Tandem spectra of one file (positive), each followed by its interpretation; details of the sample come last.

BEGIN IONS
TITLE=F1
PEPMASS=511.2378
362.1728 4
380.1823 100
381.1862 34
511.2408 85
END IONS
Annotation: Formula candidates: C23H35N4O9+ (95% of fragment height). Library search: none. RT 5.5 min.

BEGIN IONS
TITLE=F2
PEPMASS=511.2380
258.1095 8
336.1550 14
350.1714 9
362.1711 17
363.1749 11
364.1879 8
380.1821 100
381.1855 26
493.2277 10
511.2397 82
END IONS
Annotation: Formula candidates: C23H35N4O9+ (100% of fragment height). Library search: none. RT 4.4 min.

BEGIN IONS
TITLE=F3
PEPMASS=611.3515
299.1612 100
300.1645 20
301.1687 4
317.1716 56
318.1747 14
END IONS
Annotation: Ion formula probably C28H60NaO8S2+. Estimated probability 0.67. RT 9.2 min.

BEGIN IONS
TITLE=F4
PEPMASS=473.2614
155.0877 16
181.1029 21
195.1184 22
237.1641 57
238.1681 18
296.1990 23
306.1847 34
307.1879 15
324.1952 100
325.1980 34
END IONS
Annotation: Ion formula probably C26H37N2O6+. Estimated probability 0.60. RT 7.8 min.
Peak assignments: 324.1952 = C21H26NO2+; 306.1847 = C21H24NO+; 237.1641 = C18H21+; 195.1184 = C15H15+; 181.1029 = C14H13+; 155.0877 = C12H11+
Candidates for C26H36N2O6 [M+H]+, with the chance of each: Macrotermycin A, CC1C=CC=CC=CC=CC=CC(OC2OCC(O)C(O)C2N)C(C)(O)C=CC=CC(=O)NC1: 0.30; Macrotermycin B, CC1C=CC=CC2C=CC3C=CC(OC4OCC(O)C(O)C4N)C4(C)OC(CC(=O)NC1)C2C34: 0.21; something else: 0.49

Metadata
Organism or sample type: Streptomyces
Acquired on: Bruker maXis ESI Quadrupole TOF
This injection: material: agar culture extract; extract: methanol, solid phase extraction; medium: YPM agar
